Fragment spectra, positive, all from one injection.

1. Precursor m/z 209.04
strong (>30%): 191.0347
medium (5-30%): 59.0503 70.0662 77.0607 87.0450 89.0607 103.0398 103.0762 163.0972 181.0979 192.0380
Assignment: Formula: undetermined. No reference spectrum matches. RT = 6.5 min

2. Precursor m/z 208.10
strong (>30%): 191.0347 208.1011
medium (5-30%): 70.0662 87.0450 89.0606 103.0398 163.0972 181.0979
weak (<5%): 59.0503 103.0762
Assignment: By mass alone: 103.0398 C4H7O3+, 89.0606 C4H9O2+, 87.0450 C4H7O2+, 70.0662 C4H8N+. Formula: undetermined. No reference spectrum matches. RT = 6.6 min

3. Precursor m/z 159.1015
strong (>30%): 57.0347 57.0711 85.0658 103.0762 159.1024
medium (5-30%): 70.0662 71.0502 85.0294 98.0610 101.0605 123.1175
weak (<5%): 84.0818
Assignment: By mass alone: 103.0762 C5H11O2+, 101.0605 C5H9O2+, 98.0610 C5H8NO+, 85.0658 C5H9O+, 85.0294 C4H5O2+, 71.0502 C4H7O+. Formula: undetermined. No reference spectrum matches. RT = 6.6 min

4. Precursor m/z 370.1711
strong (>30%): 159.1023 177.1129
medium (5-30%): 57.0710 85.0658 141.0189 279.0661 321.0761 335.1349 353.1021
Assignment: By mass alone: 85.0658 C5H9O+. Formula: undetermined. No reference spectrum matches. RT = 6.6 min

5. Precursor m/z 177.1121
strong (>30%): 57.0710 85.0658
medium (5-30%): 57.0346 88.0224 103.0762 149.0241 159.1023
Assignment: By mass alone: 103.0762 C5H11O2+, 85.0658 C5H9O+, 57.0346 C3H5O+. Formula: undetermined. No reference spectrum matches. RT = 6.6 min

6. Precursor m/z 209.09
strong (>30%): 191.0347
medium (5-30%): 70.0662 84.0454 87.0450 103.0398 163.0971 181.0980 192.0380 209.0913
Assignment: By mass alone: 103.0398 C4H7O3+, 87.0450 C4H7O2+, 84.0454 C4H6NO+, 70.0662 C4H8N+. Formula: undetermined. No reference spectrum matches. RT = 6.6 min

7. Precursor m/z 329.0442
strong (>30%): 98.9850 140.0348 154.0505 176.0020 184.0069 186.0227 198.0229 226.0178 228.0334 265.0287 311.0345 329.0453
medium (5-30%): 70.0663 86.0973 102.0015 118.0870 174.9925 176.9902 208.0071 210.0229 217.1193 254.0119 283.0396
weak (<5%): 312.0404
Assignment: By mass alone: 140.0348 C6H6NO3+, 118.0870 C5H12NO2+, 86.0973 C5H12N+, 70.0663 C4H8N+. Formula: undetermined. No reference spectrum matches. RT = 6.6 min

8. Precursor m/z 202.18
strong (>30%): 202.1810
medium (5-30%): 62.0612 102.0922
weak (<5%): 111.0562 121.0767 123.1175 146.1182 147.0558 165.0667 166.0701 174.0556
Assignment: By mass alone: 102.0922 C5H12NO+. Formula: undetermined. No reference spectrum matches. RT = 6.7 min

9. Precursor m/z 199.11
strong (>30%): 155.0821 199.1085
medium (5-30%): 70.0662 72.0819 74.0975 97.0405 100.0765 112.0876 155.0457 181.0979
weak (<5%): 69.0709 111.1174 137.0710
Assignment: By mass alone: 155.0457 C6H7N2O3+, 111.1174 C8H15+, 100.0765 C5H10NO+, 97.0405 C4H5N2O+, 74.0975 C4H12N+, 72.0819 C4H10N+, 70.0662 C4H8N+, 69.0709 C5H9+. Formula: undetermined. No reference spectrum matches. RT = 6.7 min

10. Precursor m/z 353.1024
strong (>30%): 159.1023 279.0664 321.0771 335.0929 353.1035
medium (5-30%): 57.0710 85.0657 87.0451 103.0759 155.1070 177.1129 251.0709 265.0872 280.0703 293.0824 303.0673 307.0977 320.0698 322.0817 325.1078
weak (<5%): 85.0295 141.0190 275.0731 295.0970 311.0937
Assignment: By mass alone: 159.1023 C8H15O3+, 103.0759 C5H11O2+, 87.0451 C4H7O2+, 85.0657 C5H9O+, 57.0710 C4H9+. Formula: undetermined. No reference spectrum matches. RT = 6.7 min

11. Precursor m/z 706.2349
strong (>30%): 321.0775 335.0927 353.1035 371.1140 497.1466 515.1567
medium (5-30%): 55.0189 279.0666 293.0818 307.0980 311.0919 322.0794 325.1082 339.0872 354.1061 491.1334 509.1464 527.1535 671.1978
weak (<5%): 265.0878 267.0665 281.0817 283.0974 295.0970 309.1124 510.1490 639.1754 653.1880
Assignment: By mass alone: 55.0189 C3H3O+. Formula: undetermined. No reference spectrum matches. RT = 6.7 min

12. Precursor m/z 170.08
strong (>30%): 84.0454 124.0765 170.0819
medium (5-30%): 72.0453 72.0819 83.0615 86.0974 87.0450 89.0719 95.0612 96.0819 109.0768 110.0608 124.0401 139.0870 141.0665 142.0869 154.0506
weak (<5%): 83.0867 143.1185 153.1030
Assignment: By mass alone: 154.0506 C7H8NO3+, 142.0869 C7H12NO2+, 141.0665 C6H9N2O2+, 124.0765 C7H10NO+, 124.0401 C6H6NO2+, 110.0608 C6H8NO+, 95.0612 C5H7N2+, 89.0719 C3H9N2O+, 87.0450 C4H7O2+, 86.0974 C5H12N+, 72.0819 C4H10N+, 72.0453 C3H6NO+. Formula: undetermined. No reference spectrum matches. RT = 6.7 min

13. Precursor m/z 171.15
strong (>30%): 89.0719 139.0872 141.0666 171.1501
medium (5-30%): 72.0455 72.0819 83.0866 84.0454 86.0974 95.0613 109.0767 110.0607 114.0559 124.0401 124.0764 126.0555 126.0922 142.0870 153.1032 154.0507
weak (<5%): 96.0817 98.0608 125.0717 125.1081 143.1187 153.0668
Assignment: By mass alone: 143.1187 C7H15N2O+, 126.0922 C7H12NO+, 125.1081 C7H13N2+, 98.0608 C5H8NO+, 96.0817 C6H10N+, 89.0719 C3H9N2O+, 86.0974 C5H12N+, 84.0454 C4H6NO+, 83.0866 C6H11+, 72.0819 C4H10N+, 72.0455 C3H6NO+. Formula: undetermined. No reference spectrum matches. RT = 6.7 min

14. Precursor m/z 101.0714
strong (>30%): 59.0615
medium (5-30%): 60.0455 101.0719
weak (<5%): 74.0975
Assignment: By mass alone: 60.0455 C2H6NO+. Formula: undetermined. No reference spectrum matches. RT = 6.7 min

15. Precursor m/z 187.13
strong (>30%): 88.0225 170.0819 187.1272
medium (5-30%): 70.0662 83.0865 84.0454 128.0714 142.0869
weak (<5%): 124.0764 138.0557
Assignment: Formula: undetermined. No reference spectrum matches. RT = 6.7 min

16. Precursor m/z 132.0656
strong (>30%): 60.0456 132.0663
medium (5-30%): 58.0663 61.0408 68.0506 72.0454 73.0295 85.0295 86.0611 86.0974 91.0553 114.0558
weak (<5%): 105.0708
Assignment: By mass alone: 114.0558 C5H8NO2+, 86.0611 C4H8NO+, 85.0295 C4H5O2+, 73.0295 C3H5O2+, 72.0454 C3H6NO+, 68.0506 C4H6N+, 58.0663 C3H8N+. Formula: undetermined. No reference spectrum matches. RT = 6.7 min

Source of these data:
MS platform: Q Exactive
Study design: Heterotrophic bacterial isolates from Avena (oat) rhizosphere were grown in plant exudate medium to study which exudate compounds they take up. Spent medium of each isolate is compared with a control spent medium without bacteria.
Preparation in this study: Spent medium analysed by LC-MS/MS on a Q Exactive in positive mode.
This injection: method: Q Exactive, positive mode, LC-MS/MS; treatment: no bacteria (control); material: spent medium; run type: medium control
Study: Avena isolates exudates uptake
